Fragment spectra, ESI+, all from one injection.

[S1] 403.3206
81.0711 4
95.0851 6 <C7H11+>
109.1016 5 <C8H13+>
119.0872 8
123.0824 4
133.1030 6
135.1166 11 <C10H15+>
147.1154 5
149.1324 6 <C11H17+>
151.1111 5 <C10H15O+>
161.1317 14 <C12H17+>
175.1477 6 <C13H19+>
203.1781 4
209.1530 5 <C13H21O2+>
223.1674 5
235.1705 7 <C15H23O2+>
249.1853 6 <C16H25O2+>
275.2040 4
339.2683 7 <C24H35O+ loss of C2H8O2>
385.3099 100 <C26H41O2+ loss of H2O>
386.3132 23
403.3228 4 <precursor>
Result: Tentatively CCOC(=O)CCC(C)C1CCC2C3CC(O)C4CC(O)CCC4(C)C3CCC12C or a related isomer (C26H44O4, [M+H-H2O]+). Class: Steroids and steroid derivatives. It comes off at 7.6 min.
Candidates, with the chance of each: CCOC(=O)CCC(C)C1CCC2C3CC(O)C4CC(O)CCC4(C)C3CCC12C as [M+H-H2O]+, p=0.28; CCOC(=O)CCC(C)C1CCC2C3CC=C4CC(O)CCC4(C)C3CCC12C as [M+H]+, p=0.16; CCOC(=O)CCC(C)C1CCC2C3C(O)CC4CC(O)CCC4(C)C3CCC12C as [M+H-H2O]+, p=0.12; CCOC(=O)CCC(C)C1CCC2C3CCC4CC(O)CCC4(C)C3CC(O)C12C as [M+H-H2O]+, p=0.06; not listed, p=0.38

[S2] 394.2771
81.0715 43
83.0873 8
95.0871 32
107.0869 12
109.1028 23
121.1019 37 <C9H13+>
122.0281 100 <C3H8NO2S+>
123.1179 27 <C9H15+>
134.0301 6
135.1169 24 <C10H15+>
137.1333 26 <C10H17+>
147.1155 7
149.1330 41 <C11H17+>
163.1493 17
175.1496 7
177.1647 13 <C13H21+>
191.1779 19
203.1773 10
205.1932 10
217.1961 12 <C16H25+>
273.2572 29 <C20H33+>
394.2794 33 <precursor>
Result: C23H40NO2S+; most likely C23H39NO2S as [M+H]+. No structure assigned. Class: Prenol lipids. A better scan would help confirm this. It comes off at 7.6 min.
Candidates for C23H39NO2S [M+H]+, with the chance of each: S-geranylgeranyl-cysteine, CC(C)=CCCC(C)=CCCC(C)=CCCC(C)=CCSCC(N)C(=O)O, p=0.09; CC(C)=CCCC(C)=CCCC(C)=CCCC(C)=CCNC(CS)C(=O)O, p=0.05; not listed, p=0.86

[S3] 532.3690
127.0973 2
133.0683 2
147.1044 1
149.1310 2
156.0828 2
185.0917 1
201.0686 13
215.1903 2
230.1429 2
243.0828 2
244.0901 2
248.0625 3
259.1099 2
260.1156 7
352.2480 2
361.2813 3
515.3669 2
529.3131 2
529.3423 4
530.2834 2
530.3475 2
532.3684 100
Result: Low-mass fragments fit 127.0973 C5H11N4+. Formula: undetermined. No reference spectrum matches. It comes off at 7.4 min.

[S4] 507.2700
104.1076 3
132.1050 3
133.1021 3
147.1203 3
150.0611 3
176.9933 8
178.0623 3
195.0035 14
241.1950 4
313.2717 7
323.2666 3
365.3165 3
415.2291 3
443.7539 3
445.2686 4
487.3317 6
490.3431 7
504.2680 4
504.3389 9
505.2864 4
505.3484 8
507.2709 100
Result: Best ion formula, uncertain: C22H45NaO9P+. A better scan would help confirm this. It comes off at 7.8 min.

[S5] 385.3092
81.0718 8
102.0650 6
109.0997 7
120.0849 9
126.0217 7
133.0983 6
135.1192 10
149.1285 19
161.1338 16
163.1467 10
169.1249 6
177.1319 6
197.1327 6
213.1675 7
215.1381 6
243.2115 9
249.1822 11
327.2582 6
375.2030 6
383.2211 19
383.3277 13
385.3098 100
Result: Composition C26H41O2+; not identified further. A better scan would help confirm this. It comes off at 7.6 min.

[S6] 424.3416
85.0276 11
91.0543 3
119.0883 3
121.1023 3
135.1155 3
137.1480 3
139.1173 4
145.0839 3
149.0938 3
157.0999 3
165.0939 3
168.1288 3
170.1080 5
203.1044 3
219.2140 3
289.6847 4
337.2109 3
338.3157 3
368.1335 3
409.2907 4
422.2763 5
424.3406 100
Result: Best ion formula, uncertain: C25H46NO4+. It comes off at 7.7 min.

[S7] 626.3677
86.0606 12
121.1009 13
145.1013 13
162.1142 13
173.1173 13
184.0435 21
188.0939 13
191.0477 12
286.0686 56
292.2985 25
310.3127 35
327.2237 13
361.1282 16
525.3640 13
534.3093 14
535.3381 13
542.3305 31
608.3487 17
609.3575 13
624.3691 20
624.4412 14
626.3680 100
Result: Low-mass fragments fit 145.1013 C11H13+, 121.1009 C9H13+, 86.0606 C4H8NO+. Formula: undetermined. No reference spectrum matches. It comes off at 7.8 min.

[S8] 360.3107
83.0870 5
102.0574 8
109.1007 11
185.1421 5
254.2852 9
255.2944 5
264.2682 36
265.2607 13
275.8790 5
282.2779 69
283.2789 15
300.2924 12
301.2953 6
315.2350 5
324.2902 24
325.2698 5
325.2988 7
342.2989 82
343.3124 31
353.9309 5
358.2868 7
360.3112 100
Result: Composition C20H42NO4+; not identified further. A better scan would help confirm this. It comes off at 7.6 min.

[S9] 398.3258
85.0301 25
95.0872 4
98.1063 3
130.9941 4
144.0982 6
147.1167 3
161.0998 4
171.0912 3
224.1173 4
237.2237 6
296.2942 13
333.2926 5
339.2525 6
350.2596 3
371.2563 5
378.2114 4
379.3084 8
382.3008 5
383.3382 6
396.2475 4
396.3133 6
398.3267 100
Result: Best ion formula, uncertain: C23H44NO4+. It comes off at 7.4 min.

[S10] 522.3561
125.0018 8
137.1018 2
147.1175 2
157.0493 2
161.1312 2
165.1648 2
184.0734 100 <C5H15NO4P+>
185.0768 9
217.0931 2
223.1631 3
231.1775 2
258.1119 4
265.2526 3
339.2901 11 <C21H39O3+>
340.2928 3
502.3402 2
503.3196 2
504.3409 5
506.2967 3
519.3251 9
520.3341 3
522.3579 50 <precursor>
Result: Composition C26H53NO7P+; not identified further. A better scan would help confirm this. It comes off at 7.6 min.

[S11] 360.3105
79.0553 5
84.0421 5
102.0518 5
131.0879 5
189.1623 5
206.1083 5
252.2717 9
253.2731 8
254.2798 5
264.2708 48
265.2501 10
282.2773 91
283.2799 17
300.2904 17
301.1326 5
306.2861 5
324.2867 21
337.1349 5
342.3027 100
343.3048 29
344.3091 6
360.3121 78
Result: Composition C20H42NO4+; not identified further. A better scan would help confirm this. It comes off at 7.7 min.

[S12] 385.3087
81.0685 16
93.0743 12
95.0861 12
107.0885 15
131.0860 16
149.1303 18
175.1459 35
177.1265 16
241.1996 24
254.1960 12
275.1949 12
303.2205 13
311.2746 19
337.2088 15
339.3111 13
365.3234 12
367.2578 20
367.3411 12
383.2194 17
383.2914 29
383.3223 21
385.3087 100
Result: Best ion formula, uncertain: C26H41O2+. A better scan would help confirm this. Much of the strong signal is not assigned to this ion. It comes off at 7.7 min.

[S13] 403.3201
81.0716 9
109.1029 11
121.1005 10 <C9H13+>
123.1190 6
133.1013 7 <C10H13+>
135.1170 10 <C10H15+>
147.1183 8
161.1325 15 <C12H17+>
175.1105 8
175.1497 15
189.1651 9
201.1638 11 <C15H21+>
203.1797 5 <C15H23+>
249.1874 7
263.2057 6
275.2029 6
289.2123 5
321.2619 6
339.2697 6 <C24H35O+ loss of C2H8O2>
385.3094 100 <C26H41O2+ loss of H2O>
386.3109 20
387.3153 6
Result: Composition C26H43O3+; not identified further. A better scan would help confirm this. It comes off at 7.6 min.

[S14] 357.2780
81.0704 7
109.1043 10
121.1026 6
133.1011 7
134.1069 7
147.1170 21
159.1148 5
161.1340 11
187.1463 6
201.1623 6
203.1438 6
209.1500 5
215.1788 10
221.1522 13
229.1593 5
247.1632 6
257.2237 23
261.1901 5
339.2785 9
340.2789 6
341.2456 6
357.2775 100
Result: Composition C24H37O2+; not identified further. It comes off at 7.5 min.

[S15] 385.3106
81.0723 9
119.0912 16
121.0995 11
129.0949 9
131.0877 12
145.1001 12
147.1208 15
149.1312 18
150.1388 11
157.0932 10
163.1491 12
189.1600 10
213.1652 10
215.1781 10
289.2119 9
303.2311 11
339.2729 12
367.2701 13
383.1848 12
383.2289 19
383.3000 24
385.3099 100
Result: Best ion formula, uncertain: C26H41O2+. A better scan would help confirm this. It comes off at 7.6 min.

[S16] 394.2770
81.0717 44
83.0880 7
93.0717 7
95.0866 32 <C7H11+>
107.0861 9 <C8H11+>
109.1010 33 <C8H13+>
121.1016 30 <C9H13+>
122.0276 100 <C3H8NO2S+>
123.1170 27 <C9H15+>
135.1170 30 <C10H15+>
137.1330 15 <C10H17+>
149.1328 52 <C11H17+>
163.1492 20 <C12H19+>
175.1505 7
177.1621 12
189.1631 10 <C14H21+>
191.1782 17
203.1799 11 <C15H23+>
205.1925 25
217.1951 20 <C16H25+>
273.2577 25 <C20H33+>
394.2804 27 <precursor>
Result: [M+H]+ of C23H39NO2S; best candidate, uncertain: S-geranylgeranyl-cysteine, CC(C)=CCCC(C)=CCCC(C)=CCCC(C)=CCSCC(N)C(=O)O. Class: Prenol lipids. It comes off at 7.6 min.
Candidates for C23H39NO2S [M+H]+, with the chance of each: S-geranylgeranyl-cysteine, CC(C)=CCCC(C)=CCCC(C)=CCCC(C)=CCSCC(N)C(=O)O, p=0.56; CC(C)=CCCC(C)=CCC(C=C(C)CCC=C(C)C)SCC(N)C(=O)O, p=0.06; CC(C)=CCCC(C)=CCCC(C)=CCCC(C)=CCNC(CS)C(=O)O, p=0.05; CC(C)=CCCC(C)=CCCC(C)=CCCC(C)=CCOC(=O)C(N)CS, p=0.03; not listed, p=0.30

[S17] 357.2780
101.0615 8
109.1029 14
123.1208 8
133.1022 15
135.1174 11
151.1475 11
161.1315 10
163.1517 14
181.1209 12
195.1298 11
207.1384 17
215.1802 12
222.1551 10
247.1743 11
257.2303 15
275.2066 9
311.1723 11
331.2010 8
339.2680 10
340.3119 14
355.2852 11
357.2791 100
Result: Composition C24H37O2+; not identified further. It comes off at 7.5 min.

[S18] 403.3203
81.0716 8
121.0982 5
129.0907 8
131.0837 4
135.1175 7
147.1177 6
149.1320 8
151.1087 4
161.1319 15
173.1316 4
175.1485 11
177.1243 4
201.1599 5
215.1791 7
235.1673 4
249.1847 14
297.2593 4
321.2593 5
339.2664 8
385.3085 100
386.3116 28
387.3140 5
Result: Composition C26H43O3+; not identified further. A better scan would help confirm this. It comes off at 7.6 min.

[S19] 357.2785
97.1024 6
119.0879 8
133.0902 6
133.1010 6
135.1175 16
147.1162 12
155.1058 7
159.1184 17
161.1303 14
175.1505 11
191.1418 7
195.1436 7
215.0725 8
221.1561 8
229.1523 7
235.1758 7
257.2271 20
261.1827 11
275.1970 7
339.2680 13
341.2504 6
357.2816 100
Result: Losses from the precursor: H2O to 339.2680. Low-mass fragments fit 135.1175 C10H15+, 133.1010 C10H13+. Formula: undetermined. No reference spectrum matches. It comes off at 7.5 min.

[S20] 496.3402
86.0969 3
98.9850 2
106.0473 3
125.0016 6
173.0228 4
179.0686 1
184.0727 100 <C5H15NO4P+>
185.0744 6
258.1083 2
263.2194 1
313.2337 1
313.2750 18 <C19H37O3+>
314.2753 3
326.2660 1
363.2875 2
393.2411 3
475.3221 1
478.3237 2
480.2745 3
493.2617 3
494.3120 2
496.3395 45 <precursor>
Result: Composition C24H51NO7P+; not identified further. A better scan would help confirm this. It comes off at 7.4 min.

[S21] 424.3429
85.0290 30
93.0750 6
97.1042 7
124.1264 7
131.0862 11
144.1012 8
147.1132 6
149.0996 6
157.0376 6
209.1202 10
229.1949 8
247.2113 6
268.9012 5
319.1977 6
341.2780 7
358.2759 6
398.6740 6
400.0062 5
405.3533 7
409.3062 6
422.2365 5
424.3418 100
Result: Best ion formula, uncertain: C25H46NO4+. A better scan would help confirm this. It comes off at 7.8 min.

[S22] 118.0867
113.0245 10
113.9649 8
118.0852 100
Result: Composition C5H12NO2+; not identified further. A better scan would help confirm this. It comes off at 7.6 min.

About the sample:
Species: Mus musculus
MS platform: maXis
Sample: extract: ethanol-water (9:1); method: reverse phase C18, ESI positive, maXis Impact HD; strain: FVB; antibiotics: none; treatment: high-fat diet; material: feces; time: 5 months; health: NASH driven HCC, TGFbrko
Dataset: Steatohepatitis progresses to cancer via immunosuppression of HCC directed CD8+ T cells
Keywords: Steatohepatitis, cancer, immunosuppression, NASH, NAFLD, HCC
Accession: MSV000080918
